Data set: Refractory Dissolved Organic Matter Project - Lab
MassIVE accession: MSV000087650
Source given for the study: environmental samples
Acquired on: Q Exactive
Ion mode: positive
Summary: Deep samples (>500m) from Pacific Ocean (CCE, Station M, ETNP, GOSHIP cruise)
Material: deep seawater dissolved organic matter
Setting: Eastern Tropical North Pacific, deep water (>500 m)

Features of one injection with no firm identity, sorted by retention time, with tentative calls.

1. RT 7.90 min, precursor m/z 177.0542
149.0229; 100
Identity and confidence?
[M+H-H2O]+ of C10H10O4; best candidate, uncertain: Monoethyl phthalate, CCOC(=O)c1ccccc1C(=O)O. Estimated probability 0.63.
Peaks: m/z 149.0229 C8H5O3+ (C2H4 lost)
Structure candidates for C10H10O4 [M+H-H2O]+, most likely first: Monoethyl phthalate, CCOC(=O)c1ccccc1C(=O)O 63% | something else 37%

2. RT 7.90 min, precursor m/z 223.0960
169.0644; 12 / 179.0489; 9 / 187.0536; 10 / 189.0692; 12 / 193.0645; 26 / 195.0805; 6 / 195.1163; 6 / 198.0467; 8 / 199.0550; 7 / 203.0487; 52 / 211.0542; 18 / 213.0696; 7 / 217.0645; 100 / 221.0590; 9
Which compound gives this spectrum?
Ion formula C12H15O4+; adduct and structure open. A better scan would help confirm this.

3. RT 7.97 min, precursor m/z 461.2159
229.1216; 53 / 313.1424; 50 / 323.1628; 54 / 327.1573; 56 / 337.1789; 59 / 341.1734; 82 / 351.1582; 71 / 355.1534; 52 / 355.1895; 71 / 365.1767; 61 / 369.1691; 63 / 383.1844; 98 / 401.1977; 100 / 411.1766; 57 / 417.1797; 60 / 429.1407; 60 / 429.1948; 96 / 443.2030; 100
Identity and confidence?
Ion formula probably C25H33O8+. Estimated probability 0.61.
Peaks: m/z 443.2030 C25H31O7+ (H2O lost) | m/z 383.1844 C23H27O5+ (C2H6O3 lost) | m/z 369.1691 C22H25O5+ (C3H8O3 lost) | m/z 355.1895 C22H27O4+ | m/z 355.1534 C21H23O5+ | m/z 351.1582 C22H23O4+ | m/z 341.1734 C21H25O4+ | m/z 337.1789 C22H25O3+ | m/z 327.1573 C20H23O4+ | m/z 323.1628 C21H23O3+ | m/z 313.1424 C19H21O4+ | m/z 229.1216 C15H17O2+

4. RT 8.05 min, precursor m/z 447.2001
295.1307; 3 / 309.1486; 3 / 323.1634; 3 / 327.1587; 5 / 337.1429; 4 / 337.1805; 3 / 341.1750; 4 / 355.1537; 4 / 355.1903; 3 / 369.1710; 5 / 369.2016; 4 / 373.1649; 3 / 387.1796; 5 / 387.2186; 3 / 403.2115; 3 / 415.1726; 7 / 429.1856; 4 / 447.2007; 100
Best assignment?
Ion formula probably C24H31O8+. A better scan would help confirm this. Estimated probability 0.70.
Peaks: m/z 447.2007 C24H31O8+ (precursor) | m/z 415.1726 C23H27O7+ (CH4O lost) | m/z 387.1796 C22H27O6+ (C2H4O2 lost) | m/z 355.1537 C21H23O5+ (C3H8O3 lost) | m/z 337.1429 C21H21O4+ | m/z 327.1587 C20H23O4+ | m/z 323.1634 C21H23O3+ | m/z 295.1307 C19H19O3+
Structure candidates for C24H30O8 [M+H]+, most likely first: COC(=O)C1C(O)C2=CC(=O)CCC2(C)C23OC2CC2(C)C(CCC24CC(O)C(=O)O4)C13 13% | something else 87%

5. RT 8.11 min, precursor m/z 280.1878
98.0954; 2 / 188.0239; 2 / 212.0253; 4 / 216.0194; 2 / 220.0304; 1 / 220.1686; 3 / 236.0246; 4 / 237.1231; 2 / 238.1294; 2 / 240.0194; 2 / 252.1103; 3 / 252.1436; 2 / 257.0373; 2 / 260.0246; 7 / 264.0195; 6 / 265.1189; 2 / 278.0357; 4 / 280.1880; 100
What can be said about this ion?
Ion formula C14H27NNaO3+; adduct and structure open. This ion alone may not settle the call.

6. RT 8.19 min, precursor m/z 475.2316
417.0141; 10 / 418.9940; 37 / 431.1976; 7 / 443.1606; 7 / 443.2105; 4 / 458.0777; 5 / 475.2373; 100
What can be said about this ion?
Ion formula C26H35O8+; adduct and structure open. A better scan would help confirm this.

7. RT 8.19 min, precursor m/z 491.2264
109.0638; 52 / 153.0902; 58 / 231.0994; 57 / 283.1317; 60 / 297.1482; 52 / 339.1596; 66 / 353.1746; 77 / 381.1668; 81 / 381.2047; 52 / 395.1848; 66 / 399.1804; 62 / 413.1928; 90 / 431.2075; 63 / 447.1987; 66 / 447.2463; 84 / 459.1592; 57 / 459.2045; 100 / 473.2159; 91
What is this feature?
Ion formula probably C26H35O9+. Estimated probability 0.90.
Peaks: m/z 473.2159 C26H33O8+ (H2O lost) | m/z 447.1987 C24H31O8+ (C2H4O lost) | m/z 413.1928 C24H29O6+ (C2H6O3 lost) | m/z 395.1848 C24H27O5+ (C2H8O4 lost) | m/z 381.2047 C24H29O4+ | m/z 381.1668 C23H25O5+ | m/z 297.1482 C19H21O3+ | m/z 283.1317 C18H19O3+ | m/z 153.0902 C9H13O2+ | m/z 109.0638 C7H9O+

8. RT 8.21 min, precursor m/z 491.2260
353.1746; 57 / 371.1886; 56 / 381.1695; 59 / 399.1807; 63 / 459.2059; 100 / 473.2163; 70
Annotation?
Ion formula C26H35O9+; adduct and structure open. A better scan would help confirm this.

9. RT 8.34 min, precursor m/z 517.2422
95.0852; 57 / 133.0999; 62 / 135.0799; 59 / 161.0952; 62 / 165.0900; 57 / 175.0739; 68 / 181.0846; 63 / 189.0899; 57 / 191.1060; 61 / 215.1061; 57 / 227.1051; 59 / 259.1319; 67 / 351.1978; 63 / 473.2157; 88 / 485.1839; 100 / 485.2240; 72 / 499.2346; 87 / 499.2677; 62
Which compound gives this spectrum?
Ion formula C28H37O9+; adduct and structure open. Estimated probability 0.91.
Peaks: m/z 473.2157 C26H33O8+ (C2H4O lost) | m/z 259.1319 C16H19O3+ | m/z 227.1051 C15H15O2+ | m/z 215.1061 C14H15O2+ | m/z 191.1060 C12H15O2+ | m/z 189.0899 C12H13O2+ | m/z 181.0846 C10H13O3+ | m/z 175.0739 C11H11O2+ | m/z 165.0900 C10H13O2+ | m/z 161.0952 C11H13O+ | m/z 135.0799 C9H11O+ | m/z 133.0999 C10H13+ | m/z 95.0852 C7H11+

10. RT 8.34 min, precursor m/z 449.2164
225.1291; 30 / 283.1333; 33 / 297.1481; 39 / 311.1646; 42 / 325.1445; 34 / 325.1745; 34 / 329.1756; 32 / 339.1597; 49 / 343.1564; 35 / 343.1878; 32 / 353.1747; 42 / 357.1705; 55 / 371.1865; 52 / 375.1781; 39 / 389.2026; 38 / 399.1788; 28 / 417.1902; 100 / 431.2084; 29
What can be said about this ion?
Precursor loses CH4O to 417.1902. No confident formula. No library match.

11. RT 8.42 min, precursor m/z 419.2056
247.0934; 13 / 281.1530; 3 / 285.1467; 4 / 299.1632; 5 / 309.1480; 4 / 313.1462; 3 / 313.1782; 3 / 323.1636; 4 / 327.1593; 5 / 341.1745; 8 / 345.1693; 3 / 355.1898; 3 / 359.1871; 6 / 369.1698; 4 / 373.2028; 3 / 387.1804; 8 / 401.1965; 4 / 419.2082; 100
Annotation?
Precursor loses CH2O2 + H2O to 355.1898. Formula candidates: C24H27N4O3+, score 0.12. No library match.

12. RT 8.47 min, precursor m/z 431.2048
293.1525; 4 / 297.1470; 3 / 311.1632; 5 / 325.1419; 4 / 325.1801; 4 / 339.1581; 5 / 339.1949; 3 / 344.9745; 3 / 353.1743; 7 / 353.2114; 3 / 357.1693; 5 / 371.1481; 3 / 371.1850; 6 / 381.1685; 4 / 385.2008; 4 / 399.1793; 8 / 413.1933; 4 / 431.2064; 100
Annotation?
Ion formula probably C24H31O7+. A better scan would help confirm this. Estimated probability 0.82.
Peaks: m/z 431.2064 C24H31O7+ (precursor) | m/z 413.1933 C24H29O6+ (H2O lost) | m/z 399.1793 C23H27O6+ (CH4O lost) | m/z 381.1685 C23H25O5+ (CH6O2 lost) | m/z 371.1850 C22H27O5+ (C2H4O2 lost) | m/z 371.1481 C21H23O6+ (C3H8O lost) | m/z 357.1693 C21H25O5+ (C3H6O2 lost) | m/z 353.1743 C22H25O4+ (C2H6O3 lost) | m/z 339.1949 C22H27O3+ (C2H4O4 lost) | m/z 339.1581 C21H23O4+ (C3H8O3 lost) | m/z 325.1419 C20H21O4+ | m/z 311.1632 C20H23O3+ | m/z 297.1470 C19H21O3+ | m/z 293.1525 C20H21O2+

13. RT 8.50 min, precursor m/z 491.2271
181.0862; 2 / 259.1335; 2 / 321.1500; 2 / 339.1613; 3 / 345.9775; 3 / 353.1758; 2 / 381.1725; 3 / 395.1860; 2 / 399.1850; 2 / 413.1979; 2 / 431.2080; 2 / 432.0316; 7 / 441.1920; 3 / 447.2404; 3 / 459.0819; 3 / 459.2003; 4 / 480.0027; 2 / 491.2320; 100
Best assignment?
Precursor loses CH4O to 459.2003. No confident formula. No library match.

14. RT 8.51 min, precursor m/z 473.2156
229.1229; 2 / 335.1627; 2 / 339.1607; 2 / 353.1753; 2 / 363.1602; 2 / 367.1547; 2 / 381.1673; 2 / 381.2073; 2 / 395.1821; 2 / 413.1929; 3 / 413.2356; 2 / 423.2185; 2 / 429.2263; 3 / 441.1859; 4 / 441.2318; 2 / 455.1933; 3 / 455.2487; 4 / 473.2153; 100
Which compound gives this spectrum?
Ion formula probably C26H33O8+. A better scan would help confirm this.

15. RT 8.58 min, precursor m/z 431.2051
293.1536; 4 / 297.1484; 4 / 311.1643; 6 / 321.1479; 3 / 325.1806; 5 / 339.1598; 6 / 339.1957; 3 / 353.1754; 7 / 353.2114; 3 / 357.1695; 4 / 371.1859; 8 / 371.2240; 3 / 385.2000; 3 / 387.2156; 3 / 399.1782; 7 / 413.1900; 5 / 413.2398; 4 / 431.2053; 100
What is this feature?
Ion formula C24H31O7+; adduct and structure open. A better scan would help confirm this.

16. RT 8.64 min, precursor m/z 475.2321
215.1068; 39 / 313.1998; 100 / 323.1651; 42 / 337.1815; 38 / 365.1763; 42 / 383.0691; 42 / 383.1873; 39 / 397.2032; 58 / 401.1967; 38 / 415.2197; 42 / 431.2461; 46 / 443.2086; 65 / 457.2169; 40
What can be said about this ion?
Ion formula C26H35O8+; adduct and structure open. A better scan would help confirm this.

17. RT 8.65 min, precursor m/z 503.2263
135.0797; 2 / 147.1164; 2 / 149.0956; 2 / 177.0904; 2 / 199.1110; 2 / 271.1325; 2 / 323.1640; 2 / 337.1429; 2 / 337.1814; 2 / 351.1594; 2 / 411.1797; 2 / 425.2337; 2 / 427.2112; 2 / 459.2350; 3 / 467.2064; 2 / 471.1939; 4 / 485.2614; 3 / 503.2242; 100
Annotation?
Ion formula probably C27H35O9+. Estimated probability 0.56.
Peaks: m/z 503.2242 C27H35O9+ (precursor) | m/z 459.2350 C26H35O7+ (CO2 lost) | m/z 427.2112 C25H31O6+ (C2H4O3 lost) | m/z 411.1797 C24H27O6+ (C3H8O3 lost) | m/z 337.1429 C21H21O4+ | m/z 271.1325 C17H19O3+ | m/z 199.1110 C14H15O+ | m/z 177.0904 C11H13O2+ | m/z 149.0956 C10H13O+ | m/z 147.1164 C11H15+ | m/z 135.0797 C9H11O+

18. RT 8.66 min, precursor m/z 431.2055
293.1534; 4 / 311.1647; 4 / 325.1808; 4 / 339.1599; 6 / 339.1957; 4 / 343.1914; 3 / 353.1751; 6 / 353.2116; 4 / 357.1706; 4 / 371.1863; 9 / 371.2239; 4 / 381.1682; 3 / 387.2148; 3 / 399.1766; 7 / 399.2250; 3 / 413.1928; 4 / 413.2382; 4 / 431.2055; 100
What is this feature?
Ion formula probably C24H31O7+. A better scan would help confirm this.

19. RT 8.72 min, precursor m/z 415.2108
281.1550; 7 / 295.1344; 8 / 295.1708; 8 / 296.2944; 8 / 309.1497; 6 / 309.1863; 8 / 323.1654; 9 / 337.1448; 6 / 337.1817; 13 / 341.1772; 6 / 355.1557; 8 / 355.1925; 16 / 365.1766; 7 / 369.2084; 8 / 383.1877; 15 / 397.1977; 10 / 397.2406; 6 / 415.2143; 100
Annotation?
No confident formula. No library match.

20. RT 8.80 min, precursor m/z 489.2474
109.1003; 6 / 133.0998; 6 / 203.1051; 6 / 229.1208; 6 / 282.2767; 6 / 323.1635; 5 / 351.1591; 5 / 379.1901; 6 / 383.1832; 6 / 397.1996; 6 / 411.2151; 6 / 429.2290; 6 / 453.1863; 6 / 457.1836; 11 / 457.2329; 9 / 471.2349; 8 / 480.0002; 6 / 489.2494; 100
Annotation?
Ion formula C27H37O8+; adduct and structure open. Estimated probability 0.91.
Peaks: m/z 489.2494 C27H37O8+ (precursor) | m/z 471.2349 C27H35O7+ (H2O lost) | m/z 411.2151 C25H31O5+ (C2H6O3 lost) | m/z 397.1996 C24H29O5+ (C3H8O3 lost) | m/z 383.1832 C23H27O5+ | m/z 379.1901 C24H27O4+ | m/z 323.1635 C21H23O3+ | m/z 229.1208 C15H17O2+ | m/z 203.1051 C13H15O2+ | m/z 133.0998 C10H13+ | m/z 109.1003 C8H13+

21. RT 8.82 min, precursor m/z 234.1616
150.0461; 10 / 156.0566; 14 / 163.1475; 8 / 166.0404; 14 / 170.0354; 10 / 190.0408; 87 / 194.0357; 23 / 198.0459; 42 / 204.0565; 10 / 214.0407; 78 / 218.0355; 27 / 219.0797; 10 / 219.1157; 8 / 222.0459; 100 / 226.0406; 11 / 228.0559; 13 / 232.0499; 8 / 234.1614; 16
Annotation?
Ion formula probably C12H25ClNO+. A better scan would help confirm this.

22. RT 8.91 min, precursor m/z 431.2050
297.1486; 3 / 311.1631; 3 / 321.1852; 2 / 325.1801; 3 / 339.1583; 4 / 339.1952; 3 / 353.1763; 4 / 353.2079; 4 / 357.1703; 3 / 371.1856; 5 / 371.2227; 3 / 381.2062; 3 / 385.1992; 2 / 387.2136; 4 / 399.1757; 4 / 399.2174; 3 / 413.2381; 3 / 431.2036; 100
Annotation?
Ion formula C24H31O7+; adduct and structure open. A better scan would help confirm this.

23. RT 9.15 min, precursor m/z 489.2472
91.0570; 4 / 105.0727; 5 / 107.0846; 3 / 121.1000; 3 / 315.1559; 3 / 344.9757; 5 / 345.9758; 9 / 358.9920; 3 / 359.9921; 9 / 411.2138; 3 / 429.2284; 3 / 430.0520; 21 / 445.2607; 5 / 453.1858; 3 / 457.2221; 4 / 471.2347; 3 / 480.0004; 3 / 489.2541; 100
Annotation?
Precursor loses H2O to 471.2347. By mass alone: 107.0846 C8H11+. No confident formula. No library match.

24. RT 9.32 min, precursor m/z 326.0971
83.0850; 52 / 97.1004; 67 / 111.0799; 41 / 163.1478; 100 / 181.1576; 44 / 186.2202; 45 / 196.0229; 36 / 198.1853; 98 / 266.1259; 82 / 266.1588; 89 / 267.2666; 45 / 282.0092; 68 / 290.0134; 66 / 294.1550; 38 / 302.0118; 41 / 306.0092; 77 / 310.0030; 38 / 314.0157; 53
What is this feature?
By mass alone: 111.0799 C7H11O+, 97.1004 C7H13+, 83.0850 C6H11+. No confident formula. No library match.

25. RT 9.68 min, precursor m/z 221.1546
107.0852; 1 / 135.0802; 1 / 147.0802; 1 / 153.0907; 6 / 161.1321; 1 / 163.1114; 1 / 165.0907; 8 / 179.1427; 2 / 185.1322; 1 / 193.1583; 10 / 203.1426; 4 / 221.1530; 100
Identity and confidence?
Precursor loses H2O to 203.1426, CO to 193.1583, C4H8 to 165.0907, C5H8 to 153.0907. By mass alone: 165.0907 C10H13O2+, 163.1114 C11H15O+, 161.1321 C12H17+, 153.0907 C9H13O2+, 135.0802 C9H11O+, 107.0852 C8H11+. No confident formula. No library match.
